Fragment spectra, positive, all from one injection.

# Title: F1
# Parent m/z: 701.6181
	(183.041, 0.23) = C7H7N2O4+
	(384.327, 1.00) = C26H42NO+
	(385.330, 0.33)
	(401.355, 0.44) = C26H45N2O+
	(573.489, 1.00) = C37H65O4+
	(574.490, 0.43)
	(575.499, 0.44)
	(577.518, 0.82) = C37H69O4+
	(578.522, 0.25)
	(601.518, 0.31) = C39H69O4+
	(603.534, 0.41) = C39H71O4+
	(604.535, 0.22) = C41H68N2O+•
	(665.594, 0.36) = C44H77N2O2+
	(699.475, 0.22)
Result: Best ion formula, uncertain: C44H81N2O4+. (p = 0.52). Observed at 9.6 min.
Candidates for C44H80N2O4 [M+H]+, with the chance of each: CCCCCCC(O)CCCCCCCCCCC(=O)NCc1cccc(CNC(=O)CCCCCCCCCCC(O)CCCCCC)c1: 0.14 | CCCCCCC(O)CCCCCCCCCCC(=O)NCc1ccc(CNC(=O)CCCCCCCCCCC(O)CCCCCC)cc1: 0.08 | something else: 0.78

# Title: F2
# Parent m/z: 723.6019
	(148.997, 0.84)
	(337.273, 0.12)
	(573.490, 0.09) = C37H65O4+
	(577.518, 0.15)
	(595.467, 0.23) = C37H64NaO4+
	(596.474, 0.12) = C37H65NaO4+•
	(597.483, 0.12) = C37H66NaO4+
	(599.503, 0.91)
	(600.507, 0.40)
	(601.514, 0.19) = C37H70NaO4+
	(603.535, 0.15)
	(623.485, 0.09)
	(721.475, 0.33)
	(723.600, 1.00) = precursor
Result: Best ion formula, uncertain: C44H80N2NaO4+. This ion alone may not settle the call. (p = 0.73). Observed at 9.6 min.

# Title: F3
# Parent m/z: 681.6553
	(337.099, 0.03)
	(364.359, 0.22) = C24H46NO+
	(365.137, 0.07)
	(365.364, 0.06)
	(381.385, 1.00) = C24H49N2O+
	(382.389, 0.32)
	(645.629, 0.87) = C42H81N2O2+
	(646.633, 0.55)
	(647.639, 0.09)
	(663.639, 0.13) = C42H83N2O3+
	(664.645, 0.09)
Result: [M+H]+ of C42H84N2O4; a weak lead is CCCCCCC(O)CCCCCCCCCCC(=O)NCCCCCCNC(=O)CCCCCCCCCCC(O)CCCCCC or something close to it. Likely class: Fatty Acyls. (p = 0.51). Observed at 9.7 min.
Candidates for C42H84N2O4 [M+H]+, with the chance of each: CCCCCCC(O)CCCCCCCCCCC(=O)NCCCCCCNC(=O)CCCCCCCCCCC(O)CCCCCC: 0.51 | CCCCCCCCC(O)CCCCCCCCC(=O)NCCCCCCNC(=O)CCCCCCCCC(O)CCCCCCCC: 0.04 | something else: 0.45

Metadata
Instrument: maXis
Method: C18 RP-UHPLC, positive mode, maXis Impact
Run type: blank
Dataset: GFOP - Food - Plate12 fruit vegetable
